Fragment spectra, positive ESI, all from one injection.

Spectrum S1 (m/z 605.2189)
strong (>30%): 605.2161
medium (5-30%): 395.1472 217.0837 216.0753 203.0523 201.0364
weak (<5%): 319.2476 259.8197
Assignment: Tentative formulas, best first: C28H38NaO13+ 0.32. Elutes at 339 s.

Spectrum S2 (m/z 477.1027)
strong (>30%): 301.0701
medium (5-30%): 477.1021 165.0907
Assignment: Ion C22H21O12+, likely [M+H]+ of C22H20O12; structure open. Elutes at 350 s.
Structure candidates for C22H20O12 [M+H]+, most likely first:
- Chrysoeriol glucuronide, COc1cc(-c2cc(=O)c3c(O)cc(OC4OC(C(=O)O)C(O)C(O)C4O)cc3o2)ccc1O 0.05
- 6-O-Methylscutellarin, COc1c(OC2OC(C(=O)O)C(O)C(O)C2O)cc2oc(-c3ccc(O)cc3)cc(=O)c2c1O 0.04
- Diosmetin 7-glucuronide, COc1ccc(-c2cc(=O)c3c(O)cc(OC4OC(C(=O)O)C(O)C(O)C4O)cc3o2)cc1O 0.04
- other 0.87
Fragment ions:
- 165.0907 = C10H13O2+
- 301.0701 = C16H13O6+
- 477.1021 = precursor

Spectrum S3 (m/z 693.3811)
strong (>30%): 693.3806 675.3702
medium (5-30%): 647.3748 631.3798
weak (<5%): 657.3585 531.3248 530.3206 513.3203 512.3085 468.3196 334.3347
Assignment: Ion C35H58NaO12+, likely [M+Na]+ of C35H58O12; structure open. Elutes at 362 s.
Fragment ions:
- 513.3203 = C29H46NaO6+
- 631.3798 = C34H56NaO9+
- 647.3748 = C34H56NaO10+
- 675.3702 = C35H56NaO11+
- 693.3806 = precursor

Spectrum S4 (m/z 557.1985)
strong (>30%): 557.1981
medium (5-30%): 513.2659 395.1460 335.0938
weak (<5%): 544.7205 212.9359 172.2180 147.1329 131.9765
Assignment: Best ion formula, uncertain: C27H34NaO11+. Elutes at 322 s.

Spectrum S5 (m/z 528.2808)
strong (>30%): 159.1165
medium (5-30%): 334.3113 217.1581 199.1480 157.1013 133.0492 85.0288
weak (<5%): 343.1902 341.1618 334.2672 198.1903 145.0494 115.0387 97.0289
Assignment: Ion C26H42NO10+, likely [M+NH4]+ of C26H38O10; structure open. Elutes at 360 s.
Fragment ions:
- 85.0288 = C4H5O2+
- 97.0289 = C5H5O2+
- 133.0492 = C5H9O4+
- 157.1013 = C12H13+
- 159.1165 = C12H15+
- 199.1480 = C15H19+
- 217.1581 = C15H21O+
- 334.3113 = C22H40NO+

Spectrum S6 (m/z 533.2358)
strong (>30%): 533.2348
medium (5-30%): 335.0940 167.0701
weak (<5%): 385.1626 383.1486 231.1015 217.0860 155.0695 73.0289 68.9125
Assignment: Ion C26H38NaO10+, likely [M+Na]+ of C26H38O10; structure open. Elutes at 354 s.
Fragment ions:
- 73.0289 = C3H5O2+
- 155.0695 = C8H11O3+
- 167.0701 = C9H11O3+
- 217.0860 = C13H13O3+
- 231.1015 = C14H15O3+
- 335.0940 = C11H20NaO10+
- 385.1626 = C20H26NaO6+
- 533.2348 = precursor

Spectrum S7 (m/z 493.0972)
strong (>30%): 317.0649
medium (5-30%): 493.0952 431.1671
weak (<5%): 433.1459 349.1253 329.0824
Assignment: Ion formula C22H21O13+; adduct and structure open. Class: Flavonoids. Elutes at 325 s.
Structure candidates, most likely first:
- COc1cc(-c2[o+]c3cc(O)cc(O)c3cc2OC2OC(C(=O)O)C(O)C(O)C2O)cc(O)c1O as [M]+ 0.21
- COc1c(OC2OC(C(=O)O)C(O)C(O)C2O)cc2oc(-c3ccc(O)c(O)c3)cc(=O)c2c1O as [M+H]+ 0.03
- other 0.76
Fragment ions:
- 317.0649 = C16H13O7+
- 493.0952 = precursor

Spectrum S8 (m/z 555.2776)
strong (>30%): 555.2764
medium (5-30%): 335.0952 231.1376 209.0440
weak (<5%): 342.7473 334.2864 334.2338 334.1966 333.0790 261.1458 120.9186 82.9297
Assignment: Best ion formula, uncertain: C26H44NaO11+. Elutes at 337 s.
Fragment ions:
- 209.0440 = C10H9O5+
- 231.1376 = C15H19O2+
- 261.1458 = C14H22NaO3+
- 333.0790 = C11H18NaO10+
- 335.0952 = C11H20NaO10+
- 555.2764 = precursor

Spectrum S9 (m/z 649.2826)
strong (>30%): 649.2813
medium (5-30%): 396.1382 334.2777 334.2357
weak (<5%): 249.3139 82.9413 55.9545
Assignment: Ion C31H46NaO13+, likely [M+Na]+ of C31H46O13; structure open. This scan alone may not settle the call. Elutes at 355 s.
Fragment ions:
- 396.1382 = C17H25NaO9+•
- 649.2813 = precursor

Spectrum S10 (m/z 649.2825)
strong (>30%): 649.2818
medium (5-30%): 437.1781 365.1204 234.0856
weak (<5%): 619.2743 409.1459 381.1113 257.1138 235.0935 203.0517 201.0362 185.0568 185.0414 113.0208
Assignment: Ion C31H46NaO13+, likely [M+Na]+ of C31H46O13; structure open. Elutes at 343 s.
Fragment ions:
- 113.0208 = C3H6NaO3+
- 185.0414 = C6H10NaO5+
- 185.0568 = C10H10NaO2+
- 201.0362 = C6H10NaO6+
- 203.0517 = C6H12NaO6+
- 234.0856 = C11H15NaO4+•
- 235.0935 = C11H16NaO4+
- 257.1138 = C14H18NaO3+
- 365.1204 = C16H22NaO8+
- 409.1459 = C18H26NaO9+
- 619.2743 = C30H44NaO12+
- 649.2818 = precursor

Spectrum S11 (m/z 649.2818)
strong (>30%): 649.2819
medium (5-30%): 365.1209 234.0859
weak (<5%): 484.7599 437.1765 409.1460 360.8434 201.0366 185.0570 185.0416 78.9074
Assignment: Ion C31H46NaO13+, likely [M+Na]+ of C31H46O13; structure open. Elutes at 344 s.
Fragment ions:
- 185.0416 = C6H10NaO5+
- 185.0570 = C10H10NaO2+
- 201.0366 = C6H10NaO6+
- 234.0859 = C11H15NaO4+•
- 365.1209 = C16H22NaO8+
- 409.1460 = C18H26NaO9+
- 437.1765 = C20H30NaO9+
- 649.2819 = precursor

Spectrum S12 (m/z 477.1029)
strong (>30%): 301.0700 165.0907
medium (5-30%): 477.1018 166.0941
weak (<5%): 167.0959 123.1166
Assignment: Ion C22H21O12+, likely [M+H]+ of C22H20O12; structure open. Elutes at 351 s.
Structure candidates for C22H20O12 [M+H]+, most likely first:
- Chrysoeriol glucuronide, COc1cc(-c2cc(=O)c3c(O)cc(OC4OC(C(=O)O)C(O)C(O)C4O)cc3o2)ccc1O 0.05
- 6-O-Methylscutellarin, COc1c(OC2OC(C(=O)O)C(O)C(O)C2O)cc2oc(-c3ccc(O)cc3)cc(=O)c2c1O 0.04
- Diosmetin 7-glucuronide, COc1ccc(-c2cc(=O)c3c(O)cc(OC4OC(C(=O)O)C(O)C(O)C4O)cc3o2)cc1O 0.04
- other 0.87
Fragment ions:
- 165.0907 = C10H13O2+
- 301.0700 = C16H13O6+
- 477.1018 = precursor

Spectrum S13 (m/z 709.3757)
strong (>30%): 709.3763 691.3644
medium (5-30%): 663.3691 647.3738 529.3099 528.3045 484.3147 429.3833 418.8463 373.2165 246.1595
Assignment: Neutral losses: H2O to 691.3644, CH2O2 to 663.3691, C6H12O6 to 529.3099. Elutes at 332 s.

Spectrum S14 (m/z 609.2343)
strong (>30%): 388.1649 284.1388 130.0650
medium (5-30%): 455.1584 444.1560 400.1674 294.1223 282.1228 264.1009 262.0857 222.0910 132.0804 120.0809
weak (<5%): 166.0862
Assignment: Small ions: 132.0804 C9H10N+, 130.0650 C9H8N+, 120.0809 C8H10N+. Commonly read as 130.0650 (indole methylene), though other structures fit. Tentative formulas, best first: C34H33N4O7+ 0.17. Elutes at 363 s.

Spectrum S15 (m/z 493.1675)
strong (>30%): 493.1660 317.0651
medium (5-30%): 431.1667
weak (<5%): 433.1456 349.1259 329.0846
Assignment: Ion formula C22H30NaO11+; adduct and structure open. This scan alone may not settle the call. Elutes at 326 s.

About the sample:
Organism or sample type: Tilia americana
Mass spectrometer: Orbitrap Fusion
Study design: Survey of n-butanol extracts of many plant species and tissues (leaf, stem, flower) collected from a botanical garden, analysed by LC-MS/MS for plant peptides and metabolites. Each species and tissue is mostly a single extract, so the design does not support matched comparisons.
Setting: botanical garden, adult live plants
Material: stem
Project: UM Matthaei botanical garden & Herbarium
Keywords: Plant peptides
